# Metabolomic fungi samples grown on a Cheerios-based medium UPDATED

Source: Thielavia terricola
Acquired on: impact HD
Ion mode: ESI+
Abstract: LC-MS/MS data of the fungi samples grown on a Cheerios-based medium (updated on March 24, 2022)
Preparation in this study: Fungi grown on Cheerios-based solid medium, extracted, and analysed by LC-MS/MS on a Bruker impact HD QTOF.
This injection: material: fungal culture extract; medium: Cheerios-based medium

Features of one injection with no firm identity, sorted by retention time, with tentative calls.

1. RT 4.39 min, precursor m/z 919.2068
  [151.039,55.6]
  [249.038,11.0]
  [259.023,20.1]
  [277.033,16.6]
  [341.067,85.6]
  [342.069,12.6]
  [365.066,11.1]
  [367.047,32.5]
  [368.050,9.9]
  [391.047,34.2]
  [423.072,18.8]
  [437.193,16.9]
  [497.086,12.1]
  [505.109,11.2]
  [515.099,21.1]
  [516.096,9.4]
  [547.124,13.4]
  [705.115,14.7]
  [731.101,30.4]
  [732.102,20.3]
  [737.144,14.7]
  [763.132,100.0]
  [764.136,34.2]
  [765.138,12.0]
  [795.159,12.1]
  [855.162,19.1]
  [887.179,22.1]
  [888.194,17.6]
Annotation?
By mass alone: 151.039 C8H7O3+. Formula: undetermined. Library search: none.

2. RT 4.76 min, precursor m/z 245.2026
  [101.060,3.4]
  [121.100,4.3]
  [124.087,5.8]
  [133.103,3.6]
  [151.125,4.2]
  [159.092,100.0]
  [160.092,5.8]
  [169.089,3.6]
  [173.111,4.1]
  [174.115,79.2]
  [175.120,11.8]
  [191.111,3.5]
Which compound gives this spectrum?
By mass alone: 159.092 C10H11N2+. Commonly read as 159.092 (tryptophan immonium), though other structures fit. Formula: undetermined. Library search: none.

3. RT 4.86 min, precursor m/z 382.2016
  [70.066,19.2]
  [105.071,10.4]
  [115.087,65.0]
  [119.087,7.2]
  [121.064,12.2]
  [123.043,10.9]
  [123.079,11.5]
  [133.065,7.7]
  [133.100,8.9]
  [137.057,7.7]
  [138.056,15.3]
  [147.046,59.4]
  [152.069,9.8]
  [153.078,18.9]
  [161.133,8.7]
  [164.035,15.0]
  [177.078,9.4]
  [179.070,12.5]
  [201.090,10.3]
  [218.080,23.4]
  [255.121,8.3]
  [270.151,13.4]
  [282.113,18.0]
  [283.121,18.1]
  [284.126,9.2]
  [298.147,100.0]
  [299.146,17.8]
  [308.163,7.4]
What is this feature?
By mass alone: 161.133 C12H17+, 153.078 C6H9N4O+, 138.056 C7H8NO2+, 115.087 C5H11N2O+, 105.071 C8H9+. Formula: undetermined. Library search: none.

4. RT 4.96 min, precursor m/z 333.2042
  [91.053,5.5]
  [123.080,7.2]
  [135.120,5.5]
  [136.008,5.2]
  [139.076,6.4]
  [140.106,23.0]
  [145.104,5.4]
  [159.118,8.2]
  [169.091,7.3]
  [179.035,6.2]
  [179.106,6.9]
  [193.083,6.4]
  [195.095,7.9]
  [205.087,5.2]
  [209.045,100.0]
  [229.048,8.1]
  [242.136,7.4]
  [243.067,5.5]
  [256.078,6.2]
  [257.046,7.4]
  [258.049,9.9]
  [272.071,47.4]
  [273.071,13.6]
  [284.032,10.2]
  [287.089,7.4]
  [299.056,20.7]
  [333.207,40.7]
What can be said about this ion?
Ion formula C18H30NaO4+; adduct and structure open. This ion alone may not settle the call. Much of the strong signal is not assigned to this ion.

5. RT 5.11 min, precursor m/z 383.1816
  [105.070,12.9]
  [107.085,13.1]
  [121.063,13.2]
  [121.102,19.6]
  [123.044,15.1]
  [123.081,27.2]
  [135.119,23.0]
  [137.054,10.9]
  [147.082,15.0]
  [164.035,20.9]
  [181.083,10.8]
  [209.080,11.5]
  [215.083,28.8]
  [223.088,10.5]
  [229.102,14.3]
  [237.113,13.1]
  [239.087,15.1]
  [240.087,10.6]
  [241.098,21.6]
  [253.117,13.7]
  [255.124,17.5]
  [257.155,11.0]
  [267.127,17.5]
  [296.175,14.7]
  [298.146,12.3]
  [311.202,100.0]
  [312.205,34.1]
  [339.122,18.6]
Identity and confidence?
By mass alone: 123.081 C8H11O+, 105.070 C8H9+. Formula: undetermined. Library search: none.

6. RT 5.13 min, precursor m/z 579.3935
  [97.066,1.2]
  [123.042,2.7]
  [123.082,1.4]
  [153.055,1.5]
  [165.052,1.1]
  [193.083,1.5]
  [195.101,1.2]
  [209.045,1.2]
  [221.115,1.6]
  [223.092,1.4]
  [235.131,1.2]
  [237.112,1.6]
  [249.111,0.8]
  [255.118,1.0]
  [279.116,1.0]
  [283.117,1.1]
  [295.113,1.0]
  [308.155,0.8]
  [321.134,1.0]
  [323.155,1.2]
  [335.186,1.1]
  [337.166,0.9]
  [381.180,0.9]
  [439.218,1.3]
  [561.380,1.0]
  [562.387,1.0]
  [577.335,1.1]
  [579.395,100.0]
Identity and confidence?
Formula: undetermined. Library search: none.

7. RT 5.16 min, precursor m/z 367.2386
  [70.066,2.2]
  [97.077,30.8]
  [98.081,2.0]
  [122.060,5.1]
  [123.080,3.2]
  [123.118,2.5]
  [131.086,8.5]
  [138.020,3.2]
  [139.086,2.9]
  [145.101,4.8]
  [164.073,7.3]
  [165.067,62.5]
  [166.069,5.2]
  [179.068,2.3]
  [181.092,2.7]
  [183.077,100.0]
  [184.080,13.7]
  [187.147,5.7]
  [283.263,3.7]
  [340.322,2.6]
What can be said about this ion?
By mass alone: 122.060 C7H8NO+, 97.077 C5H9N2+. Formula: undetermined. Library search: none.

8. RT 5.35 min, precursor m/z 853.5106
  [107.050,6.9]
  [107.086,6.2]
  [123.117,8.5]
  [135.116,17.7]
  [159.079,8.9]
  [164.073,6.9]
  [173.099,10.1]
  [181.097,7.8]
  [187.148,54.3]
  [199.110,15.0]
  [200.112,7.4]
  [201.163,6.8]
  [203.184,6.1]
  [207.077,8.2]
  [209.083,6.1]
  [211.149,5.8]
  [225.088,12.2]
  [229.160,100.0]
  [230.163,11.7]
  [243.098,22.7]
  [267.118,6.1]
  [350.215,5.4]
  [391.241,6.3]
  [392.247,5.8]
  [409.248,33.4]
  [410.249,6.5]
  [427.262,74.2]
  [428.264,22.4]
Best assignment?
Possibly a dimer of the ion at 427.262. By mass alone: 123.117 C9H15+, 107.050 C7H7O+. Formula: undetermined. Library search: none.

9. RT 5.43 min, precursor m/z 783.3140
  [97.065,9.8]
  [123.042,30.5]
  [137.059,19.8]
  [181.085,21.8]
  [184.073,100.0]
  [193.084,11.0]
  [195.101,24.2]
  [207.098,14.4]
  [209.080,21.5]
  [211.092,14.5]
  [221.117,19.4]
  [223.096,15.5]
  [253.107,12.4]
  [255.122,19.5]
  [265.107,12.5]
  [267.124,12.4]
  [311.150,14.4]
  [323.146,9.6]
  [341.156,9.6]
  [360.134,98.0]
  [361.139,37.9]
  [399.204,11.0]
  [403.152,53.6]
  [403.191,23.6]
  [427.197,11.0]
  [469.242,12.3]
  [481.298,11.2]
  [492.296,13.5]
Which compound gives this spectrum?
By mass alone: 97.065 C6H9O+. Formula: undetermined. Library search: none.

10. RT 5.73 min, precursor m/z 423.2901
  [69.069,12.3] (C5H9+)
  [107.088,23.4]
  [109.101,12.5] (C8H13+)
  [119.085,15.1] (C9H11+)
  [121.102,12.8] (C9H13+)
  [123.042,12.5]
  [135.116,14.2]
  [137.062,12.1]
  [145.102,13.2] (C11H13+)
  [169.100,16.7]
  [173.097,16.7] (C12H13O+)
  [187.150,12.6]
  [189.092,14.2] (C12H13O2+)
  [197.132,14.2] (C15H17+)
  [215.107,100.0] (C14H15O2+)
  [216.109,14.7]
  [229.122,12.5] (C15H17O2+)
  [237.129,13.3] (C17H17O+)
  [243.138,25.2] (C16H19O2+)
  [250.144,48.0]
  [253.123,37.3] (C17H17O2+)
  [255.136,18.9]
  [279.141,32.0]
  [280.147,49.2] (C19H20O2+•)
  [281.153,65.8]
  [297.150,26.4] (C19H21O3+)
  [377.286,21.8] (C27H37O+ (CH2O2 lost))
  [405.279,48.9] (C28H37O2+ (H2O lost))
Which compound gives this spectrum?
Ion formula probably C28H39O3+.
Ranked candidates for C28H38O3 [M+H]+: 20-epi-isoiguesterinol, CC1=C(O)C(=O)C=C2C1=CC=C1C2(C)CCC2(C)C3CC(CO)CCC3(C)CCC12C 0.14; not listed 0.86

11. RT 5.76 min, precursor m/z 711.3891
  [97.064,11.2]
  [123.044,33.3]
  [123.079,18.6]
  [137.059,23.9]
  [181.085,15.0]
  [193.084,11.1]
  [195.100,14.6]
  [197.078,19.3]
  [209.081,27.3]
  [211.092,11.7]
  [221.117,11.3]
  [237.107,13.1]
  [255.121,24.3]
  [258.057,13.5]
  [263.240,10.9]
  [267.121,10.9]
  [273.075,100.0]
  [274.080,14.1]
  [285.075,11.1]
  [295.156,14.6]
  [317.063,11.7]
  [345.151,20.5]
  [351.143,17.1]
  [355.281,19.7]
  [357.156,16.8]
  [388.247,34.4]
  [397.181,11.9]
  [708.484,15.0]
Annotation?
Formula: undetermined. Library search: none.

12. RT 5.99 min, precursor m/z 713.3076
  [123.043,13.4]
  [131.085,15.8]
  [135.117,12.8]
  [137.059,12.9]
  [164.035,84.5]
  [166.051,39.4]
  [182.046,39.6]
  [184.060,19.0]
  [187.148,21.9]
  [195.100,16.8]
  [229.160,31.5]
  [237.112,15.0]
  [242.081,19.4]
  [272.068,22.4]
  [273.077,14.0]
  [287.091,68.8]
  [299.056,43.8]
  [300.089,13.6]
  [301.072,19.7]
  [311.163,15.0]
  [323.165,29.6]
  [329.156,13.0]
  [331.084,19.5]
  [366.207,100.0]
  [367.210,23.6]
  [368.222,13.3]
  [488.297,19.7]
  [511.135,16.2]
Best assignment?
By mass alone: 135.117 C10H15+. Formula: undetermined. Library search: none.

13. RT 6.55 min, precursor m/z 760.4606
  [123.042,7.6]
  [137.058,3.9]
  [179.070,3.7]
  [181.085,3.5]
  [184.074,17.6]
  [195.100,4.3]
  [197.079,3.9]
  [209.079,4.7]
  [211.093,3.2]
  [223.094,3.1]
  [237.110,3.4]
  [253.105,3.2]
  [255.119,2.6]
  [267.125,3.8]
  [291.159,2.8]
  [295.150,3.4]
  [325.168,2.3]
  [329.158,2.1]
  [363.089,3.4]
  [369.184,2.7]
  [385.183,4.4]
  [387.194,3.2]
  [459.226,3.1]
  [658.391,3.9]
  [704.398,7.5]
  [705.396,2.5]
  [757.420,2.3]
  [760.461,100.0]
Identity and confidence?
Neutral losses: C4H8 to 704.398. Formula: undetermined. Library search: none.
